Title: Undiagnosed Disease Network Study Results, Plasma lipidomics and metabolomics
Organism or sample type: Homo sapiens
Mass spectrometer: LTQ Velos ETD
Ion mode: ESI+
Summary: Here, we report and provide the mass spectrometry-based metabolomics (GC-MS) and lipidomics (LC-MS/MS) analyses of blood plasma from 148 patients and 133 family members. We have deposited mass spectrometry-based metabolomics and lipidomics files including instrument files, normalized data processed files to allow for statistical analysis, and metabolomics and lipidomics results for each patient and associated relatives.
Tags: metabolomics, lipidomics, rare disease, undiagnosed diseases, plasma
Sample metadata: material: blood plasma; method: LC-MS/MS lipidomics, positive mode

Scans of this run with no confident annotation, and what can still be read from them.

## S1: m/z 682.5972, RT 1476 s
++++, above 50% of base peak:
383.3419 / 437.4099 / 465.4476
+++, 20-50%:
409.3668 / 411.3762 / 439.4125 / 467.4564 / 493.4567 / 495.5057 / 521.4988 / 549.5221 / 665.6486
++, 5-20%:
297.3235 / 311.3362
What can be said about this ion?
Ion formula probably C41H80NO6+. A better scan would help confirm this.

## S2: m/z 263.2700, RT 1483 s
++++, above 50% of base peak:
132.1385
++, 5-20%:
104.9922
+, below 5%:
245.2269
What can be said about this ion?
Ion formula probably C14H35N2O2+.
Assigned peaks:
- m/z 132.1385 C7H18NO+

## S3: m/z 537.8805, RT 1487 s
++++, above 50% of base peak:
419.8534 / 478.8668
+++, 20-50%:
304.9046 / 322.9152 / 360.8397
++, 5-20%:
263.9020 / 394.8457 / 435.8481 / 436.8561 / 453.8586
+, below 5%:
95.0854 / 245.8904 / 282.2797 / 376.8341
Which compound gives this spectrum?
Likely inorganic or metal-containing ion.

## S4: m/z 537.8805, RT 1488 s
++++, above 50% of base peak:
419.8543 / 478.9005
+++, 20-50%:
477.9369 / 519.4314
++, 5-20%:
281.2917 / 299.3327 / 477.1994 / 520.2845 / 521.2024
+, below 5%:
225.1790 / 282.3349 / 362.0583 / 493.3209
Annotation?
Likely inorganic or metal-containing ion. A better scan would help confirm this.

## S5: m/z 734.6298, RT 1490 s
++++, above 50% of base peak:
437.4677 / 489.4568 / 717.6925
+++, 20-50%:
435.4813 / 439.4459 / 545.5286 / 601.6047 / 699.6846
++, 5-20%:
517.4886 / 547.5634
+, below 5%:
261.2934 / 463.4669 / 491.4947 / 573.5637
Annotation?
The ion is C45H84NO6+. A better scan would help confirm this.

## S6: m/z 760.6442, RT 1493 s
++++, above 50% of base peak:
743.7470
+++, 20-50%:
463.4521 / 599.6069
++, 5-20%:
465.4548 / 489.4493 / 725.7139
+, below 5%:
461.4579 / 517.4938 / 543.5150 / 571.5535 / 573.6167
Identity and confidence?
Ion formula probably C47H86NO6+. Much of the strong signal is not assigned to this ion.

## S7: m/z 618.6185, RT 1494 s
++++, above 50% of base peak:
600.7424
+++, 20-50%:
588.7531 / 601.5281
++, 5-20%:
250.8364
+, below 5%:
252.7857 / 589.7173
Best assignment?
The ion is C41H80NO2+. A better scan would help confirm this. Much of the strong signal is not assigned to this ion.

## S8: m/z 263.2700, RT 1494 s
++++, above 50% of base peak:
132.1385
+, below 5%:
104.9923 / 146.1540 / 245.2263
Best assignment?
Ion formula probably C14H35N2O2+.
Assigned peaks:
- m/z 132.1385 C7H18NO+

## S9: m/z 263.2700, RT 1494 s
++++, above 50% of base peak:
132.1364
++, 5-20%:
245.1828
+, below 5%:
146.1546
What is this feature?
Ion formula probably C14H35N2O2+. A better scan would help confirm this. Much of the strong signal is not assigned to this ion.

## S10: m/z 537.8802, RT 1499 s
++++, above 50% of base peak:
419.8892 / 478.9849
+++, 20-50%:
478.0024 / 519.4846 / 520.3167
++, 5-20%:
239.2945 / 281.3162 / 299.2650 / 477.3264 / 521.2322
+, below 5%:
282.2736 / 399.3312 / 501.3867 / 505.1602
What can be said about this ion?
Likely inorganic or metal-containing ion. A better scan would help confirm this.

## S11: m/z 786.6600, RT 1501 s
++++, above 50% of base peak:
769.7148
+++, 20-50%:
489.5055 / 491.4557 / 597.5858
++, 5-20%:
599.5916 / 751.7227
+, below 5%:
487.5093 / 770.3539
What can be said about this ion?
The ion is C49H88NO6+. A better scan would help confirm this. Much of the strong signal is not assigned to this ion.

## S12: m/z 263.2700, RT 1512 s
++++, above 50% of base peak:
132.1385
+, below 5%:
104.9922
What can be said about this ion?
Ion formula probably C14H35N2O2+.
Assigned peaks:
- m/z 132.1385 C7H18NO+

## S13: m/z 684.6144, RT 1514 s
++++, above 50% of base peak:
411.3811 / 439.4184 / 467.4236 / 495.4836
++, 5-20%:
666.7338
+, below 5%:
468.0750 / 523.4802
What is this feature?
Ion formula probably C41H82NO6+. A better scan would help confirm this.

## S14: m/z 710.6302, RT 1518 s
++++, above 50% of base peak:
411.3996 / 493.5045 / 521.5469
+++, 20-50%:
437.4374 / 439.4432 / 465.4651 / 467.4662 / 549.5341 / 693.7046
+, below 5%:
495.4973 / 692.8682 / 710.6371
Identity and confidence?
The ion is C43H84NO6+. A better scan would help confirm this.

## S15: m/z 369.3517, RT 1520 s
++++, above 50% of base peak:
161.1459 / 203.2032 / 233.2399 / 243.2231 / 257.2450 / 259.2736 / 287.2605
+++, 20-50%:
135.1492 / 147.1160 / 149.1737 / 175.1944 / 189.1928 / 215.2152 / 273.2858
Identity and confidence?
The ion is C27H45+. A better scan would help confirm this. Much of the strong signal is not assigned to this ion.

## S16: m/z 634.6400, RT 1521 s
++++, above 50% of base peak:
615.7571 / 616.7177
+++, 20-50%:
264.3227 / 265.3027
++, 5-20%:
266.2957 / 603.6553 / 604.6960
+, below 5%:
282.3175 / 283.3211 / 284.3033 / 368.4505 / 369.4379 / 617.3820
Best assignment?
Ion formula probably C42H82NO2+. What was isolated is the M+2 isotope of that ion.

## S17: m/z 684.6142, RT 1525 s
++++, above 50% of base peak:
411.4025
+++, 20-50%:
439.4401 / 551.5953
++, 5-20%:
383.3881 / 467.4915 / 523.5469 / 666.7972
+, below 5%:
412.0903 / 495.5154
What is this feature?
Ion formula probably C41H82NO6+. A better scan would help confirm this.

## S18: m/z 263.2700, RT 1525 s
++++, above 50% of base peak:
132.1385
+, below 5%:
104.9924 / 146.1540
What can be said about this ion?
Ion formula probably C14H35N2O2+.
Assigned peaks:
- m/z 132.1385 C7H18NO+

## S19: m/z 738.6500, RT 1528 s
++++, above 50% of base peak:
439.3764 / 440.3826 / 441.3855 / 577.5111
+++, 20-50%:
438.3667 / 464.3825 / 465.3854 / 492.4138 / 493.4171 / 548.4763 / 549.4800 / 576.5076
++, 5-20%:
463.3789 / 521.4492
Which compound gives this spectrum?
Not annotated.

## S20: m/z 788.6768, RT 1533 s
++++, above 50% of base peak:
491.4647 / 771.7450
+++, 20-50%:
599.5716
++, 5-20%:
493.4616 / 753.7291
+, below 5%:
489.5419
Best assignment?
The ion is C49H90NO6+. A better scan would help confirm this. Much of the strong signal is not assigned to this ion.

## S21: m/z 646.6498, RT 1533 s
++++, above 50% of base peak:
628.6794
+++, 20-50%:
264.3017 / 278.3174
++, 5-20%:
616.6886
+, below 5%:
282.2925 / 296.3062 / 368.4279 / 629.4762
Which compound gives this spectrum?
Likely inorganic or metal-containing ion.

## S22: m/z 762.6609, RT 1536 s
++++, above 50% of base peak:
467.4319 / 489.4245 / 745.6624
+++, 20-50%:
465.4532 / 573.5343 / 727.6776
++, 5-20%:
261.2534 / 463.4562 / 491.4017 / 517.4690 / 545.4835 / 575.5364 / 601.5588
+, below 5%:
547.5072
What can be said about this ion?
Ion formula probably C47H88NO6+.
Assigned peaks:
- m/z 745.6624 C47H87NO5+•
- m/z 601.5588 C40H73O3+
- m/z 545.4835 C35H63NO3+•

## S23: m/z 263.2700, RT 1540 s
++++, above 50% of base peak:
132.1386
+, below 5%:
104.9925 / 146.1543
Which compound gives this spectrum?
Ion formula probably C14H35N2O2+.
Assigned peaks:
- m/z 132.1386 C7H18NO+

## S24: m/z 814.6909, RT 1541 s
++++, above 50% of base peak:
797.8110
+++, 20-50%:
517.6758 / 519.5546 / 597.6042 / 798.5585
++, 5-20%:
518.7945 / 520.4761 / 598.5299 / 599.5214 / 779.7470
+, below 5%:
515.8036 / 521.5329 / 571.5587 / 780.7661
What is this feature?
Ion formula probably C51H92NO6+.

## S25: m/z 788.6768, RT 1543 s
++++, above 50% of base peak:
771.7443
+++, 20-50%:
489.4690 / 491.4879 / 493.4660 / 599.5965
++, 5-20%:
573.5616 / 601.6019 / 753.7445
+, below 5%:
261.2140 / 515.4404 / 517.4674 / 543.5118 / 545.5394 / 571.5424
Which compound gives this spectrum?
Ion formula probably C49H90NO6+.

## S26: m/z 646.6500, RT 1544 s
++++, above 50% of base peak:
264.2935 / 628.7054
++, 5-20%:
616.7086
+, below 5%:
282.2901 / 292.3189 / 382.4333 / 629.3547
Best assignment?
The ion is C43H84NO2+. A better scan would help confirm this. Much of the strong signal is not assigned to this ion.

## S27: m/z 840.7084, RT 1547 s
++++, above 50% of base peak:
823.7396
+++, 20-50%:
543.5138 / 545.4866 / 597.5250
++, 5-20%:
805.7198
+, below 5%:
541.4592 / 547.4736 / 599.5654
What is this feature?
Ion formula probably C53H94NO6+. Much of the strong signal is not assigned to this ion.

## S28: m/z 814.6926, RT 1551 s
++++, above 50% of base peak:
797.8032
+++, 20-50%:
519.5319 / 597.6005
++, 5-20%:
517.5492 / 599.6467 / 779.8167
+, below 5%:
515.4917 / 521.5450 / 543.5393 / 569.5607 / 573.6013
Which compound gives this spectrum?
The ion is C51H92NO6+. A better scan would help confirm this. Much of the strong signal is not assigned to this ion.

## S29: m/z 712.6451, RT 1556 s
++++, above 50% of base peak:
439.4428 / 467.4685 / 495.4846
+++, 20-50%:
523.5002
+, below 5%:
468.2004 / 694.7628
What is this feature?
The ion is C43H86NO6+. A better scan would help confirm this.
